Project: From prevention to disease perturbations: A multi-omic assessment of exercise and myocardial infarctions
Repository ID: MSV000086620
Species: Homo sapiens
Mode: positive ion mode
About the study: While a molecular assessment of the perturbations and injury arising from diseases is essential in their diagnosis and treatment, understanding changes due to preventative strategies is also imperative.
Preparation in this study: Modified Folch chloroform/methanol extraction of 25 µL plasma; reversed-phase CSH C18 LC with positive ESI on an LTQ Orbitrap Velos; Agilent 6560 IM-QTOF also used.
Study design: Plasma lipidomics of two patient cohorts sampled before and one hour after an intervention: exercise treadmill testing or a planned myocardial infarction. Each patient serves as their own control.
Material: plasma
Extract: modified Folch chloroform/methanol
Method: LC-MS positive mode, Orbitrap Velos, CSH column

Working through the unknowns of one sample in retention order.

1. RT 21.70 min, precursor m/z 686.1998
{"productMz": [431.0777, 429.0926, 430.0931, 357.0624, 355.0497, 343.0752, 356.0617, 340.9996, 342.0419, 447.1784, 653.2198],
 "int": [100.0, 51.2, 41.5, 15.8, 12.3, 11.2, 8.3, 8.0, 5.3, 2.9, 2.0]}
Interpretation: Reads as siloxane background ion. A better scan would help confirm this. Estimated probability 0.93.

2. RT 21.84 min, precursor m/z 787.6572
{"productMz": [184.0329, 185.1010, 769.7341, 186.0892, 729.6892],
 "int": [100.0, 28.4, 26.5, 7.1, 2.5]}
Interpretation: Ion formula probably C45H90N2O6P+. What was isolated is the M+2 isotope of that ion.

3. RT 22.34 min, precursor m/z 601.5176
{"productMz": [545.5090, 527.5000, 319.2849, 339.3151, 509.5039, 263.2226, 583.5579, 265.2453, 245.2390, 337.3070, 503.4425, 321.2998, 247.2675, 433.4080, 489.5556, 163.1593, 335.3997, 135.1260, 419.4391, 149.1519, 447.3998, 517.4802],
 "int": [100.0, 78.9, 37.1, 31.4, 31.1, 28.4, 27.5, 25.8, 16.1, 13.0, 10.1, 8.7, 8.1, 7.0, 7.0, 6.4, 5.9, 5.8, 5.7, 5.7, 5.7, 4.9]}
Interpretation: Ion formula probably C39H69O4+. A better scan would help confirm this.

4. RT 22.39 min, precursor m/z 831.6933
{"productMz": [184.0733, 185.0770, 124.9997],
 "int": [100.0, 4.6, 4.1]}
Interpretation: Ion C47H96N2O7P+, likely [M+H]+ of C47H95N2O7P; structure open. Estimated probability 0.85.
Peak formulas, by exact mass: 184.0733 = C5H15NO4P+; 124.9997 = C2H6O4P+

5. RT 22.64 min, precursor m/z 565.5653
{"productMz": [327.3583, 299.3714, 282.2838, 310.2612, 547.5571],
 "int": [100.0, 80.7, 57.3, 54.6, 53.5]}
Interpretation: Composition C36H73N2O2+; not identified further. A better scan would help confirm this. Much of the strong signal is not assigned to this ion.

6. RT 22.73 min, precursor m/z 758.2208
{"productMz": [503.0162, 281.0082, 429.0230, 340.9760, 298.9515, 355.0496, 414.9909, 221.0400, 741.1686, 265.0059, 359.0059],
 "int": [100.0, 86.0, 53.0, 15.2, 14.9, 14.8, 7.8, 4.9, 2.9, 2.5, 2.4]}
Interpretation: Reads as siloxane background ion. A better scan would help confirm this. Estimated probability 0.93.

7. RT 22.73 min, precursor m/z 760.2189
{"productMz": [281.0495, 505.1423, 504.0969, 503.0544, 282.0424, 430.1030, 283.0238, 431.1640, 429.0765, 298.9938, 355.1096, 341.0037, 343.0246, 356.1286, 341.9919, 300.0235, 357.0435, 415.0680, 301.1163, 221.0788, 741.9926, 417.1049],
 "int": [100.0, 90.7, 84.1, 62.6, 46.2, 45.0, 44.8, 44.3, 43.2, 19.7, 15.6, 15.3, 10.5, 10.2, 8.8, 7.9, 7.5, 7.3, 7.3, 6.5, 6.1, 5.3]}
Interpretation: Reads as siloxane background ion. A better scan would help confirm this. Estimated probability 0.93.

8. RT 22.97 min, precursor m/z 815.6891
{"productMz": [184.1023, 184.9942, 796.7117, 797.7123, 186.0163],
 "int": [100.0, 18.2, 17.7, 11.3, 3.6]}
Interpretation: Ion formula probably C47H94N2O6P+. What was isolated is the M+2 isotope of that ion.

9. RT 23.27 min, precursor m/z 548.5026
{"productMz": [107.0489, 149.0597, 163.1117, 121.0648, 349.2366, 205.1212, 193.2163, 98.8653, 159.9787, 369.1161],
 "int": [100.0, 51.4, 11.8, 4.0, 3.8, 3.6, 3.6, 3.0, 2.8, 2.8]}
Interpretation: [M+NH4]+ of C35H62O3; probably Irganox 1076, CCCCCCCCCCCCCCCCCCOC(=O)CCc1cc(C(C)(C)C)c(O)c(C(C)(C)C)c1 or a near isomer. Likely class: Fatty Acyls. Estimated probability 0.80.
Peak formulas, by exact mass: 163.1117 = C11H15O+; 149.0597 = C9H9O2+; 121.0648 = C8H9O+; 107.0489 = C7H7O+
Candidates for C35H62O3 [M+NH4]+, with the chance of each: Irganox 1076, CCCCCCCCCCCCCCCCCCOC(=O)CCc1cc(C(C)(C)C)c(O)c(C(C)(C)C)c1 80%; something else 20%

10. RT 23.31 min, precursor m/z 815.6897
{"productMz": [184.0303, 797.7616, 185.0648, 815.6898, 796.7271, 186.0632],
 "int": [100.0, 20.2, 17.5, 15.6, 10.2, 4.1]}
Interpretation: Tentatively the lipid SM 42:2;O2 (C47H93N2O6P, [M+H]+). What was isolated is the M+2 isotope of that ion. Estimated probability 0.67.

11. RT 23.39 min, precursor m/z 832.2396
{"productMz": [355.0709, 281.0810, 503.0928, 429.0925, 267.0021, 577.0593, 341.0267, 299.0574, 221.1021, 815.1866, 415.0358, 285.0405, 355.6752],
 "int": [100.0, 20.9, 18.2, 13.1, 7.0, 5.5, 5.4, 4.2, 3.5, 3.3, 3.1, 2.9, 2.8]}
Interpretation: Reads as siloxane background ion. A better scan would help confirm this. Estimated probability 0.93.

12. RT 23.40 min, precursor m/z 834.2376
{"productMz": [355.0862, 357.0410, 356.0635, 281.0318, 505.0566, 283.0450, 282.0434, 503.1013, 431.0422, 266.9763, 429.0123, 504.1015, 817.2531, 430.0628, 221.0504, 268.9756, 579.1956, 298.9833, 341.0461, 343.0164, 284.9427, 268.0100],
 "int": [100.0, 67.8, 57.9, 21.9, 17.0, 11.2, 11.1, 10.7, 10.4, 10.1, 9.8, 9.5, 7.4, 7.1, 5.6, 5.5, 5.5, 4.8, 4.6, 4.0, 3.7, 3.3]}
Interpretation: Reads as siloxane background ion. A better scan would help confirm this. Estimated probability 0.93.

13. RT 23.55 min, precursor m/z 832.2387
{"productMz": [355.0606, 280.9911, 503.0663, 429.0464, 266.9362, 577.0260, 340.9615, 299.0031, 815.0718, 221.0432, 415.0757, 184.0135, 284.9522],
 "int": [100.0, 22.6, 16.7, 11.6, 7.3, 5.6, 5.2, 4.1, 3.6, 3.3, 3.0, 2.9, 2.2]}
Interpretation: Reads as siloxane background ion. A better scan would help confirm this. Estimated probability 0.93.

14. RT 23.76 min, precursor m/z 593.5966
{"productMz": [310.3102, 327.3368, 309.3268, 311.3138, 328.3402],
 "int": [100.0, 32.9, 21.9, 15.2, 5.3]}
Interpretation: [M+H]+ of C38H76N2O2; probably CCCCCCCCCCCCCCCCCC(=O)NCCNC(=O)CCCCCCCCCCCCCCCCC or a near isomer. Likely class: Fatty Acyls. Estimated probability 0.75.
Peak formulas, by exact mass: 327.3368 = C20H43N2O+; 310.3102 = C20H40NO+; 309.3268 = C20H41N2+
Candidates for C38H76N2O2 [M+H]+, with the chance of each: CCCCCCCCCCCCCCCCCC(=O)NCCNC(=O)CCCCCCCCCCCCCCCCC 75%; something else 25%

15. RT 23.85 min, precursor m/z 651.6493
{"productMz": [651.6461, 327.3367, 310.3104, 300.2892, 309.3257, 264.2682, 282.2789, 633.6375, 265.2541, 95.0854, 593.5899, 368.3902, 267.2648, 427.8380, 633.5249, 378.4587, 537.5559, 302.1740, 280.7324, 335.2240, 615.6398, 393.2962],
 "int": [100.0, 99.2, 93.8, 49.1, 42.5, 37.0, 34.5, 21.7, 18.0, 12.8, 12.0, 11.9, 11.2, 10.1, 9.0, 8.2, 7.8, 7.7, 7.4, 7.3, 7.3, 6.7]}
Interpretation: Reads as inorganic or metal-containing ion. A better scan would help confirm this. Estimated probability 0.78.

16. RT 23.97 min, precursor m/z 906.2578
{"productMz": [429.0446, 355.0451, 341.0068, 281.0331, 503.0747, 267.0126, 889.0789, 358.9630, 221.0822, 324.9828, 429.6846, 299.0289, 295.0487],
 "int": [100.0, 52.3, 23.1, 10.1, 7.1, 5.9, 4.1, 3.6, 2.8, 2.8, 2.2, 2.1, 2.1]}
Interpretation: Reads as siloxane background ion. A better scan would help confirm this. Estimated probability 0.93.

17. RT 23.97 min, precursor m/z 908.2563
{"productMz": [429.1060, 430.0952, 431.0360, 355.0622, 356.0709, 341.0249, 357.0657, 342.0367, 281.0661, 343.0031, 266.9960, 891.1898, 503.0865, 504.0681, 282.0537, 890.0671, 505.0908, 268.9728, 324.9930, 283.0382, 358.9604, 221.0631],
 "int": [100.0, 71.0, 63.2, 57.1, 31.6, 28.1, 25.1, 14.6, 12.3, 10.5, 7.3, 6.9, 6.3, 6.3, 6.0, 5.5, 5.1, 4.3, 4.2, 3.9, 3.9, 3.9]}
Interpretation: Reads as siloxane background ion. A better scan would help confirm this. Estimated probability 0.93.

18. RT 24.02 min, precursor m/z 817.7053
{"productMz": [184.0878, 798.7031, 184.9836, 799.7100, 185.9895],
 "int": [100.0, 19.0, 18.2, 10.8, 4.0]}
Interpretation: Tentatively the lipid SM 42:1;O2 (C47H95N2O6P, [M+H]+). What was isolated is the M+2 isotope of that ion. Estimated probability 0.67.

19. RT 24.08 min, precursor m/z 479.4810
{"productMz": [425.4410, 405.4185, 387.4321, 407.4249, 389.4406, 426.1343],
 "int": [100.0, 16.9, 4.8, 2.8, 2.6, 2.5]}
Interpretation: Ion formula probably C32H63O2+. Another ion of the same compound would help confirm this. Much of the strong signal is not assigned to this ion.

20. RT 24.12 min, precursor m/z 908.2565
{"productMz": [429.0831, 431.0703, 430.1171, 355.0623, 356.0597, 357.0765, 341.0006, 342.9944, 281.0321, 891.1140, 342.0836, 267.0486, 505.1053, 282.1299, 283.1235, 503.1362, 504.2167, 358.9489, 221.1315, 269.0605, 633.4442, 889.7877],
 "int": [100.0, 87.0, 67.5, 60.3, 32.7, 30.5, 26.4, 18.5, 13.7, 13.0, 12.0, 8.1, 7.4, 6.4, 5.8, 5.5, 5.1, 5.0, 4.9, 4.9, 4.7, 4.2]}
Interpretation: Reads as siloxane background ion. A better scan would help confirm this. Estimated probability 0.93.

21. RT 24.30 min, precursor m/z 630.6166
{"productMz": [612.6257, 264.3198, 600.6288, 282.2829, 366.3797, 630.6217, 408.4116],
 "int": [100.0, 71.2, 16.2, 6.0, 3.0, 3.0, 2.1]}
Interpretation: Composition C42H80NO2+; not identified further. A better scan would help confirm this. Much of the strong signal is not assigned to this ion.

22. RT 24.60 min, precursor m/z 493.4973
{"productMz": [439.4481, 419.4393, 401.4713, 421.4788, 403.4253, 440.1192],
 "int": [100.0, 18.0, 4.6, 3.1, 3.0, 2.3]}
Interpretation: Ion formula probably C33H65O2+. A better scan would help confirm this.
